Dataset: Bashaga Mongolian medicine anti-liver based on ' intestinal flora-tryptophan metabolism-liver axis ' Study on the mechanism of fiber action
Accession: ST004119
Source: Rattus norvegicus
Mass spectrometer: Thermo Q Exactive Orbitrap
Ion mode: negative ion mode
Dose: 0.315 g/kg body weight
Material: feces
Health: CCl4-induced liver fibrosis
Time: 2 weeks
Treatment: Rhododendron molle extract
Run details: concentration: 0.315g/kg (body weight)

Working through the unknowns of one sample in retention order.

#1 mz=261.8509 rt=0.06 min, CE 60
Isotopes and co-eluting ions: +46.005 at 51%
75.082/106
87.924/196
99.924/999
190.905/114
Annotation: Likely inorganic or metal-containing ion.

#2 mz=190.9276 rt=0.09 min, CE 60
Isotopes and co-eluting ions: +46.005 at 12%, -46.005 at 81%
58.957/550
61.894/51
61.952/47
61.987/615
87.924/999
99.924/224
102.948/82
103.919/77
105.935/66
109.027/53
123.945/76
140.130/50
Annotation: Likely inorganic or metal-containing ion.

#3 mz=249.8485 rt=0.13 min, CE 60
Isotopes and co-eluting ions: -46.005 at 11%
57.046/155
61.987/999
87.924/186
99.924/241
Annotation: Likely inorganic or metal-containing ion. A better scan would help confirm this.

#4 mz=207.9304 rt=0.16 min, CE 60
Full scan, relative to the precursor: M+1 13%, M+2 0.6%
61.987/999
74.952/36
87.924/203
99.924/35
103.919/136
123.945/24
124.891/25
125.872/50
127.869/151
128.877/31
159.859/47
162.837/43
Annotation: Likely inorganic or metal-containing ion.

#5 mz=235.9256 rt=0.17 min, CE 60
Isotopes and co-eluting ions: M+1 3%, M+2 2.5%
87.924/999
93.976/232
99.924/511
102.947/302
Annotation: Likely inorganic or metal-containing ion.

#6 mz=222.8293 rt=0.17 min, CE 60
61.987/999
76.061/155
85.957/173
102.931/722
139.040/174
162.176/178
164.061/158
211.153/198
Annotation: Likely inorganic or metal-containing ion. A better scan would help confirm this.

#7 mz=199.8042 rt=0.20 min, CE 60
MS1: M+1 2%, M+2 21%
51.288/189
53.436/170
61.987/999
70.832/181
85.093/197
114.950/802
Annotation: Likely inorganic or metal-containing ion. A better scan would help confirm this.

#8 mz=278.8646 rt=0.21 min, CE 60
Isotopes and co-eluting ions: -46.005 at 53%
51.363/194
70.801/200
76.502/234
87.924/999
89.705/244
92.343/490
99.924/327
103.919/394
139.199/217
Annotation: Likely inorganic or metal-containing ion. A better scan would help confirm this.

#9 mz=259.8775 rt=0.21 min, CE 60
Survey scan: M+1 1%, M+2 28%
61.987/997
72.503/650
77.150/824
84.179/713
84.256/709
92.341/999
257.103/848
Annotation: Likely inorganic or metal-containing ion. A better scan would help confirm this.

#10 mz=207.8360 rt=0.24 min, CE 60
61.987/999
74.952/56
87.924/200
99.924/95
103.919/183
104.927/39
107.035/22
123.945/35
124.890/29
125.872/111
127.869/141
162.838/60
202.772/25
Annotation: Likely inorganic or metal-containing ion. The spectrum may be mixed.

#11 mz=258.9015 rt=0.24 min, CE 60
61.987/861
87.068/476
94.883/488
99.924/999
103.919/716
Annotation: Likely inorganic or metal-containing ion.

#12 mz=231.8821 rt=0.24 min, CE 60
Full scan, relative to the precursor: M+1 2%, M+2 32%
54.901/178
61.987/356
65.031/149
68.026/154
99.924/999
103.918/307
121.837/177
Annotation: Likely inorganic or metal-containing ion. A better scan would help confirm this.

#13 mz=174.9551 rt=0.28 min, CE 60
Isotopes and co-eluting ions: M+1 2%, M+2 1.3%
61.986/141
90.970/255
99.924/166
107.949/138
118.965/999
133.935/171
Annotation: Likely inorganic or metal-containing ion.

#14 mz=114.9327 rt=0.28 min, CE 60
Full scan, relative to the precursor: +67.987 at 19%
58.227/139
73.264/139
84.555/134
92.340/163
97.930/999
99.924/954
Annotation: Likely inorganic or metal-containing ion. A better scan would help confirm this.

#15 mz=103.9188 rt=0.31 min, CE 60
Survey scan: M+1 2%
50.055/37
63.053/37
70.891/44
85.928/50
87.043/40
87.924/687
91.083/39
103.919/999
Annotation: Likely inorganic or metal-containing ion.
